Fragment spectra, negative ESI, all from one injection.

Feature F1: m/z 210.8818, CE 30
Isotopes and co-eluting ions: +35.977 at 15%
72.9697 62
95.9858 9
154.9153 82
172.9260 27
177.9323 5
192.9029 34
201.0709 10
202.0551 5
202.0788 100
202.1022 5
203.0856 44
Reads as inorganic or metal-containing ion. tR 7.3 min.

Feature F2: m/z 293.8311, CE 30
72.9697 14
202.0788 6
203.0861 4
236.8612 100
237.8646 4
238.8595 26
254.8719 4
Reads as inorganic or metal-containing ion. tR 7.3 min.

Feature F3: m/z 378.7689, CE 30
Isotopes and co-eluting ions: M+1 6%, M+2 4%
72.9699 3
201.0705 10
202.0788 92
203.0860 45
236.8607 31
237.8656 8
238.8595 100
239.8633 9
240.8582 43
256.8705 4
Reads as inorganic or metal-containing ion. tR 7.3 min.

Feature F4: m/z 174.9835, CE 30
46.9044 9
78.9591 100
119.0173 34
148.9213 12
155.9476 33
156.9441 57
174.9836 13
Reads as inorganic or metal-containing ion. tR 7.3 min.

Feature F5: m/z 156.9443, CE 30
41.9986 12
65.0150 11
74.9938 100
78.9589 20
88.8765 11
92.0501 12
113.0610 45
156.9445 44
No confident formula. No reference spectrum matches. The spectrum may be mixed. tR 7.4 min.

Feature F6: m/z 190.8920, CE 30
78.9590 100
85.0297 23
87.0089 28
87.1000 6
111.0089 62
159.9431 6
No confident formula. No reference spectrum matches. The spectrum may be mixed. tR 7.4 min.

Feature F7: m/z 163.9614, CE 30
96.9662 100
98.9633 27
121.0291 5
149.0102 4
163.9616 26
Reads as inorganic or metal-containing ion. tR 7.4 min.

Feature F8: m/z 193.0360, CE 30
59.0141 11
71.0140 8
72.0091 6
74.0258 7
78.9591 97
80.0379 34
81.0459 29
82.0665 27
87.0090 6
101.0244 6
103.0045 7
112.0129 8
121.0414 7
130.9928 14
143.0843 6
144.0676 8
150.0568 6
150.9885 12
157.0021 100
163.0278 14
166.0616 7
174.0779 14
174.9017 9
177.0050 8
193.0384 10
Small ions: 101.0244 C4H5O3-, 87.0090 C3H3O3-, 72.0091 C2H2NO2-, 71.0140 C3H3O2-, 59.0141 C2H3O2-. No confident formula. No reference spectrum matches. The spectrum may be mixed. tR 7.4 min.

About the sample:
Instrument: Thermo Orbitrap Exploris 120
Run type: pooled QC
Run details: material: Tumor cells; chromatography: HILIC; ACQUITY UPLC BEH Amide (150 x 2.1 mm, 1.7 μm)
Project: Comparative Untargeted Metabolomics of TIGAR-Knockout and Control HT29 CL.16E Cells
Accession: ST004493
